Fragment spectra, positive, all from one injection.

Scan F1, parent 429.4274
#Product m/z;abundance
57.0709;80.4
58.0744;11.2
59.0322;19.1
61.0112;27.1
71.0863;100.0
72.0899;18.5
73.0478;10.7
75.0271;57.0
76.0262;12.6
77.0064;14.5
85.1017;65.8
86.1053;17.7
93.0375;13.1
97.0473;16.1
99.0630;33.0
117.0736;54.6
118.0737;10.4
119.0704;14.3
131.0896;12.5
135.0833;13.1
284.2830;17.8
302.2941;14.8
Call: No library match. No formula scored well. Fragments with one fitting formula: 119.0704 C5H11O3+, 85.1017 C6H13+, 71.0863 C5H11+. Retention 1270 s. Collision energy 30.

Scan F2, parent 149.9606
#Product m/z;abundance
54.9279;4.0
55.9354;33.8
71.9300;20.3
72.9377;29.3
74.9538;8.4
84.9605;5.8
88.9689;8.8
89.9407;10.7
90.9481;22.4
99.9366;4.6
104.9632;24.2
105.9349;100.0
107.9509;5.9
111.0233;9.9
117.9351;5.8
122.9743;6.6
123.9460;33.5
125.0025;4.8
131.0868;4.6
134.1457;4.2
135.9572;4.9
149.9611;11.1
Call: Likely inorganic or metal-containing ion. (p = 0.80). Retention 1270 s. Collision energy 30.

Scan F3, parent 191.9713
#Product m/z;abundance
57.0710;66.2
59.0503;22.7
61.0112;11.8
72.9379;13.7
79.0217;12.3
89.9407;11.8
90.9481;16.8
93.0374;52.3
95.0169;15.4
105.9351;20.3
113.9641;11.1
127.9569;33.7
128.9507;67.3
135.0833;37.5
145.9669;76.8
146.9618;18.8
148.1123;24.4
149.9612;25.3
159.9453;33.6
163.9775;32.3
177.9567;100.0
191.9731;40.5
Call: Likely inorganic or metal-containing ion. (p = 0.80). Retention 1271 s. Collision energy 30.

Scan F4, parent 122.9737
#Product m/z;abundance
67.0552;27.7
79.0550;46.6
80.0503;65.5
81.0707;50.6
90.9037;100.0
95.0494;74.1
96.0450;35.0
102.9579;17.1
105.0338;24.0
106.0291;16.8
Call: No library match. No formula scored well. Retention 1271 s. Collision energy 30.

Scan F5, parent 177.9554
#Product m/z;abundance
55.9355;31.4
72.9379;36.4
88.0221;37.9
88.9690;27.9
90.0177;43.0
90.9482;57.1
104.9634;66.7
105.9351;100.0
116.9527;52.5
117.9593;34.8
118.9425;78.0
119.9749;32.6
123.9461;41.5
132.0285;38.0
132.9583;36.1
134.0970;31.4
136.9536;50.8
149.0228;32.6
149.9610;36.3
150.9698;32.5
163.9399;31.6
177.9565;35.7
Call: Likely inorganic or metal-containing ion. (p = 0.80). Retention 1271 s. Collision energy 30.

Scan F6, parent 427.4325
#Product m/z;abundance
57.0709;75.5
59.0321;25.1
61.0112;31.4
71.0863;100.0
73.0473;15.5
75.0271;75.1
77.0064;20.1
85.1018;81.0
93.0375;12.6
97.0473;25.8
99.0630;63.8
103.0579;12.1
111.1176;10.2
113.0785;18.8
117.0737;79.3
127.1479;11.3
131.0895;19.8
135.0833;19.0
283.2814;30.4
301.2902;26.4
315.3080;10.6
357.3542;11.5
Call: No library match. No formula scored well. Fragments with one fitting formula: 111.1176 C8H15+, 85.1018 C6H13+, 71.0863 C5H11+. Retention 1271 s. Collision energy 30.

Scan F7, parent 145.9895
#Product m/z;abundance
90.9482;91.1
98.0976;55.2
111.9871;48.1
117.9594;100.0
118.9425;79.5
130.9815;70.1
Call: Likely inorganic or metal-containing ion. (p = 0.80). Retention 1272 s. Collision energy 30.

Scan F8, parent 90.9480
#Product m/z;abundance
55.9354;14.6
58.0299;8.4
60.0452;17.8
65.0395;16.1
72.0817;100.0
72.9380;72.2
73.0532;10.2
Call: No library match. No formula scored well. Mass differences fit H2O to 72.9380. Retention 1272 s. Collision energy 30.

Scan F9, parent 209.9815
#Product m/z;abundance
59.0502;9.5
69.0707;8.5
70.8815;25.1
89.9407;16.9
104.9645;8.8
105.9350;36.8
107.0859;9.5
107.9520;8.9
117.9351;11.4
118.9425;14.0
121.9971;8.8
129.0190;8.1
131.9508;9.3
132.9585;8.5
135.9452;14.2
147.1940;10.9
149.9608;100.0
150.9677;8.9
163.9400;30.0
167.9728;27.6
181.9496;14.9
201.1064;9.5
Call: Likely inorganic or metal-containing ion. (p = 0.80). Retention 1274 s. Collision energy 30.

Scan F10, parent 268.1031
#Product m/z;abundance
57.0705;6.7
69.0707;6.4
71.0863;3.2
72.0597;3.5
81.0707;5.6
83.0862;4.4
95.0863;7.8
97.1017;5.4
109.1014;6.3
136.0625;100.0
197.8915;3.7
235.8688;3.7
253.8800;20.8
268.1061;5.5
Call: Tentatively Adenosine, Nc1ncnc2c1ncn2C1OC(CO)C(O)C1O (C10H13N5O4, [M+H]+). Class: Purine nucleosides. (p = 0.53). Retention 1274 s. Collision energy 30.
Annotated peaks: m/z 268.1061 C10H14N5O4+ precursor | m/z 136.0625 C5H6N5+ | m/z 97.1017 C7H13+ | m/z 95.0863 C7H11+ | m/z 83.0862 C6H11+ | m/z 81.0707 C6H9+ | m/z 69.0707 C5H9+ | m/z 57.0705 C4H9+
Chance of each structure for C10H13N5O4 [M+H]+: Adenosine, Nc1ncnc2c1ncn2C1OC(CO)C(O)C1O (0.53) | something else (0.47)

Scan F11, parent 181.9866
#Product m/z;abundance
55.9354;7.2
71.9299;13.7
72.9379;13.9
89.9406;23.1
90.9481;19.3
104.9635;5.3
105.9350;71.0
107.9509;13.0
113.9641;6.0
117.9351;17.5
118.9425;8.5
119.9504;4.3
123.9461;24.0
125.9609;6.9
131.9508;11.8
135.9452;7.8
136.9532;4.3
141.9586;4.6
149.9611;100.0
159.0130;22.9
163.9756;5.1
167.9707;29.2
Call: Likely inorganic or metal-containing ion. (p = 0.80). Retention 1276 s. Collision energy 30.

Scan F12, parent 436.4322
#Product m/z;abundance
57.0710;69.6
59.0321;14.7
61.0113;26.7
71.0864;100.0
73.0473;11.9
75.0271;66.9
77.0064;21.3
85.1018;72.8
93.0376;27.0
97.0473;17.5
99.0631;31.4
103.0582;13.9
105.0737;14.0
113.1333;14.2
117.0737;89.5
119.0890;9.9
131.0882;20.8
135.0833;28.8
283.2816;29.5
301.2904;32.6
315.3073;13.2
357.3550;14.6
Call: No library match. No formula scored well. Fragments with one fitting formula: 113.1333 C8H17+, 85.1018 C6H13+, 71.0864 C5H11+. Retention 1276 s. Collision energy 30.

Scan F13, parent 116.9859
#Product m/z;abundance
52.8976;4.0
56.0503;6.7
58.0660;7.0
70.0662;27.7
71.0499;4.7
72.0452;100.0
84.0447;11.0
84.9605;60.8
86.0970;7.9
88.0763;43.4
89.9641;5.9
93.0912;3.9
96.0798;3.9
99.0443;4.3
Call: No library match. No formula scored well. Mass differences fit CH4O to 84.9605. Retention 1277 s. Collision energy 30.

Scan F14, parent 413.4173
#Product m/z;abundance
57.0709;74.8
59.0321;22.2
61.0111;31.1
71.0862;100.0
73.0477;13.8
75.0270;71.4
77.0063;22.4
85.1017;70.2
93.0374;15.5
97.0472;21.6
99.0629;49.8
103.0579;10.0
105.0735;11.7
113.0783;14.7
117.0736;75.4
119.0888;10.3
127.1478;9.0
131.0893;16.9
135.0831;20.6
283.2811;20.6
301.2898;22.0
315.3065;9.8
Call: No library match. No formula scored well. Fragments with one fitting formula: 85.1017 C6H13+, 71.0862 C5H11+. Retention 1279 s. Collision energy 30.

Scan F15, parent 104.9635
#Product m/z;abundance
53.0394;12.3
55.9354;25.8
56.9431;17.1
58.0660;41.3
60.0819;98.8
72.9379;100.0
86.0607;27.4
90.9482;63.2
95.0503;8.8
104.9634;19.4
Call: Probably not a sample metabolite as such: iron adduct ion, FeCH5O2+. (p = 0.97). Retention 1279 s. Collision energy 30.

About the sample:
Organism: Homo sapiens
Acquired on: Agilent 6545 QTOF
This injection: material: breast cancer cells; extract: 80% methanol; genotype: control (empty vector); strain: MDA-MB-231; chromatography: Reversed phase; Agilent InfityLab Poroshell 120 SB-C18 (100 x 2.1mm, 2.7um)
Title: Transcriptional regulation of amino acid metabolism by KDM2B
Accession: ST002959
